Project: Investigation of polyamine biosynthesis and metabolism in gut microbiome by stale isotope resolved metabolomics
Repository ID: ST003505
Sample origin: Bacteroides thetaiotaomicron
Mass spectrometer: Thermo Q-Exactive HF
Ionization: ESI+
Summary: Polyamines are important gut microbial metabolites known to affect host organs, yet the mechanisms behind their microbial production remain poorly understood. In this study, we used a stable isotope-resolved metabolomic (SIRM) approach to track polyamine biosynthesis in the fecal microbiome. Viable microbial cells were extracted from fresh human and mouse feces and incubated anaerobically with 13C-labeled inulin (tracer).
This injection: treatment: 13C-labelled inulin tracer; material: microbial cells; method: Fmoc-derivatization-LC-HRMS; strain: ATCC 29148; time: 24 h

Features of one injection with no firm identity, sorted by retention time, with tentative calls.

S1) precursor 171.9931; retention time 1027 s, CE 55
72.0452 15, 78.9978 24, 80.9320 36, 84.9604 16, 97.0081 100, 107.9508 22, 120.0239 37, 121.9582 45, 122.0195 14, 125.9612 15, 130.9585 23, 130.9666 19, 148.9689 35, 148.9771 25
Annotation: No annotation. The spectrum may be mixed.

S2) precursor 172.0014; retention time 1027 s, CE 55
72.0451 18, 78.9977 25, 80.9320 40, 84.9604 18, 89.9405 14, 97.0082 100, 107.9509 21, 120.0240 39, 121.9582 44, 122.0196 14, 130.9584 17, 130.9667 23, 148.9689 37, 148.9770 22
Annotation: Not annotated. The spectrum may be mixed.

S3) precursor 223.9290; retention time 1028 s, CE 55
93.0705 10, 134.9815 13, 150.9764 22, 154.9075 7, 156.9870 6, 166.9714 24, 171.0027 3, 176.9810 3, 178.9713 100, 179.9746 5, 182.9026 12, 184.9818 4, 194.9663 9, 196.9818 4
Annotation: Likely inorganic or metal-containing ion. Confidence 0.80.

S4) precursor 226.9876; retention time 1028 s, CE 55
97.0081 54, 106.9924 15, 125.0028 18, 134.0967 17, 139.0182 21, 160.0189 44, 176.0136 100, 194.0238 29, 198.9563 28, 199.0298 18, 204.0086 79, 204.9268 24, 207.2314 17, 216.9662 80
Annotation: No confident match or formula. The spectrum may be mixed.

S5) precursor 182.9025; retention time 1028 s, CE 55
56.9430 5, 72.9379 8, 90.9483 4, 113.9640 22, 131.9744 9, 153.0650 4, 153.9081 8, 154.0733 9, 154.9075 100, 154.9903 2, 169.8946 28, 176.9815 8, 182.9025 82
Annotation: Likely inorganic or metal-containing ion. Confidence 0.80.

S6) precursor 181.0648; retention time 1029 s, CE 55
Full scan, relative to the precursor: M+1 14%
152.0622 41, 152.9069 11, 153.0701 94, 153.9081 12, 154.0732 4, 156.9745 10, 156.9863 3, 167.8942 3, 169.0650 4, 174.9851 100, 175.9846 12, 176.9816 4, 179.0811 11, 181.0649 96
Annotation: Likely formula C13H8O ([M+H]+, ion C13H9O+).

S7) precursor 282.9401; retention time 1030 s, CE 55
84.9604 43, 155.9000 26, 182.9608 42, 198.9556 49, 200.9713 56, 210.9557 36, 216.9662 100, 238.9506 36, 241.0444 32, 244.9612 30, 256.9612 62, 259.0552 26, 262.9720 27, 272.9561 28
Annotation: Likely inorganic or metal-containing ion. Confidence 0.80.

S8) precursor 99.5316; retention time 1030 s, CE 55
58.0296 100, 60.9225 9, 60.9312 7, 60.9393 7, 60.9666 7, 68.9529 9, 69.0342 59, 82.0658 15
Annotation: No confident match or formula. The spectrum may be mixed.

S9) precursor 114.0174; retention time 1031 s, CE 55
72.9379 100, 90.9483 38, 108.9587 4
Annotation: Likely inorganic or metal-containing ion. This scan alone may not settle the call. Confidence 0.78. The spectrum may be mixed.

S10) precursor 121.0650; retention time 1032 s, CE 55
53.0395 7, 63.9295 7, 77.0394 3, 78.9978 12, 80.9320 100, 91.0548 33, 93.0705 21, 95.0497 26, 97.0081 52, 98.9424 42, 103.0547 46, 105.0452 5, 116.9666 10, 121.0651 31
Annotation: Ion formula C8H9O+; adduct and structure open. Much of the strong signal is not assigned to this ion. The spectrum may be mixed.

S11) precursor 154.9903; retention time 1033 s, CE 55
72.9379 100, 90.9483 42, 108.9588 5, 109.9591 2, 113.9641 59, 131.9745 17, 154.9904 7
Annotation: Likely inorganic or metal-containing ion. Confidence 0.80.

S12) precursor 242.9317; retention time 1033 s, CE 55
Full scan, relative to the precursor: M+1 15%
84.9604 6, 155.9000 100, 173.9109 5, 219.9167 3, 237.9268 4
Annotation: Likely inorganic or metal-containing ion. Confidence 0.80.

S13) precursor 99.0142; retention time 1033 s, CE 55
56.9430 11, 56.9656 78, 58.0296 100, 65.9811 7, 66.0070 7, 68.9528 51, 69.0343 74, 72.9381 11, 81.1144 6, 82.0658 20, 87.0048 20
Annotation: Not annotated. The spectrum may be mixed.

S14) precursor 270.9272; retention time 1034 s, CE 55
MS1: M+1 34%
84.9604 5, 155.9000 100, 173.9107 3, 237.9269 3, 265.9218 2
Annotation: Likely inorganic or metal-containing ion. Confidence 0.80.

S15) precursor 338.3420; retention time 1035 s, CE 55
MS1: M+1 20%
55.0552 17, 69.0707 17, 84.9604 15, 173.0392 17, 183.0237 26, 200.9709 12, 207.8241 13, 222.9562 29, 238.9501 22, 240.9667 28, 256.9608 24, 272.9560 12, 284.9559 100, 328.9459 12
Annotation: Best ion formula, uncertain: C22H44NO+. Much of the strong signal is not assigned to this ion.

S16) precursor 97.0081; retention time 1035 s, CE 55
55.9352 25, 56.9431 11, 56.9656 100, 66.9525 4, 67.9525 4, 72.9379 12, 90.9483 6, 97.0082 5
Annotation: Likely inorganic or metal-containing ion. Confidence 0.80. The spectrum may be mixed.

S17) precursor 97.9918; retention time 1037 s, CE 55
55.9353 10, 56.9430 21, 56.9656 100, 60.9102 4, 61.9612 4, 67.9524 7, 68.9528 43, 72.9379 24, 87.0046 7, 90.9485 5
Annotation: Likely inorganic or metal-containing ion. Confidence 0.80. The spectrum may be mixed.

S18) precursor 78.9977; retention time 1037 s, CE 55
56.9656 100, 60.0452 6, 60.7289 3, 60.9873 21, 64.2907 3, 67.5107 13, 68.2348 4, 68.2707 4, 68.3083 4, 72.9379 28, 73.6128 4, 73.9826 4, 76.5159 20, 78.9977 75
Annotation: Likely inorganic or metal-containing ion. Confidence 0.80.

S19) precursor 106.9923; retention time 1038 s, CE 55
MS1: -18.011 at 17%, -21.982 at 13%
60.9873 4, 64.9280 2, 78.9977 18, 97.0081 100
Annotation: Probably not a sample metabolite as such: aluminium adduct ion, AlCH4O4+. Confidence 0.80.

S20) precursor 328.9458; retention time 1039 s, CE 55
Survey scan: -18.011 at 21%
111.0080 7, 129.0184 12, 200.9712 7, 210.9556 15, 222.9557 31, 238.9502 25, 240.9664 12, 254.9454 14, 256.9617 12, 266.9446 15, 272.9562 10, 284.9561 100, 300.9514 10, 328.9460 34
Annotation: Neutral losses: CO to 300.9514, CO2 to 284.9561, C2H2O3 to 254.9454. Small ions: 111.0080 C5H3O3+.

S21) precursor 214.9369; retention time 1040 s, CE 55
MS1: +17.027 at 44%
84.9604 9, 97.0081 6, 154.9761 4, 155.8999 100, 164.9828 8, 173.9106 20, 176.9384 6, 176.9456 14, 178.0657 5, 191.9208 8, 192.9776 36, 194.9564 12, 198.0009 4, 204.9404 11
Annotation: Likely inorganic or metal-containing ion. Confidence 0.65.

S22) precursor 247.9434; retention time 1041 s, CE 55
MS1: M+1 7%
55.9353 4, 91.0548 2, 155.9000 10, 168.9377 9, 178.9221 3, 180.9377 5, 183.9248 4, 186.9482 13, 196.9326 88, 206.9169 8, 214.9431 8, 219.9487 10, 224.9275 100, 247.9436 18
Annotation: Likely inorganic or metal-containing ion. Confidence 0.80.

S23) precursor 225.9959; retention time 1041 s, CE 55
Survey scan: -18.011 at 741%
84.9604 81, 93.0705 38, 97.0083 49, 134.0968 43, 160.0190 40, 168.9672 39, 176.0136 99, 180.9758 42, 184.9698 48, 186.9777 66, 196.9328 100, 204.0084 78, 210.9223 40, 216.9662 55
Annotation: Neutral losses: CH3NO to 180.9758.

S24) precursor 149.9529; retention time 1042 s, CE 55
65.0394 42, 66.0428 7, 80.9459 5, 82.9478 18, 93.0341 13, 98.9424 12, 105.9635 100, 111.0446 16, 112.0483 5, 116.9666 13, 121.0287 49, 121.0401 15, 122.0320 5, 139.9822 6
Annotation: Neutral losses: CO2 to 105.9635.

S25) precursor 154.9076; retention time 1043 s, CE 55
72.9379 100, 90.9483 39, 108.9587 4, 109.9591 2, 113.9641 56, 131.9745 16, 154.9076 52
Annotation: Likely inorganic or metal-containing ion. Confidence 0.80. The spectrum may be mixed.

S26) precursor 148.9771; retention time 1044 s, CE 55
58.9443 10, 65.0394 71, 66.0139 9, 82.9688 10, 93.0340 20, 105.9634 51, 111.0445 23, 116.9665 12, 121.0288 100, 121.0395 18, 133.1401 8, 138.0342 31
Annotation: Not annotated. The spectrum may be mixed.

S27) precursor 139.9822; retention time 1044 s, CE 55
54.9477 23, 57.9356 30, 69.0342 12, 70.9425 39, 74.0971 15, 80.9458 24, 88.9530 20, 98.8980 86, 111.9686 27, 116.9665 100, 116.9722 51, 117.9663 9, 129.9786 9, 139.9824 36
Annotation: Likely inorganic or metal-containing ion. Confidence 0.80. The spectrum may be mixed.

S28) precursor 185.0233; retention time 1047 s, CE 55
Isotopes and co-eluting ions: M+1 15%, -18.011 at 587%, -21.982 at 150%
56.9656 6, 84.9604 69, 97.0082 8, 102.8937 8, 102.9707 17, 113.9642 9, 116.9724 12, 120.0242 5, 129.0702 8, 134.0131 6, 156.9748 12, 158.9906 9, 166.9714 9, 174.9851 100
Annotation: Likely inorganic or metal-containing ion. Confidence 0.80.

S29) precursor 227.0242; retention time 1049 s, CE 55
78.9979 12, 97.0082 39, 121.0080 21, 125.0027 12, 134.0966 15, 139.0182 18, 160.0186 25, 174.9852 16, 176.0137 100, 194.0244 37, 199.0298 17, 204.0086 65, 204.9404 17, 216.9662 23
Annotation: Unknown. The spectrum may be mixed.
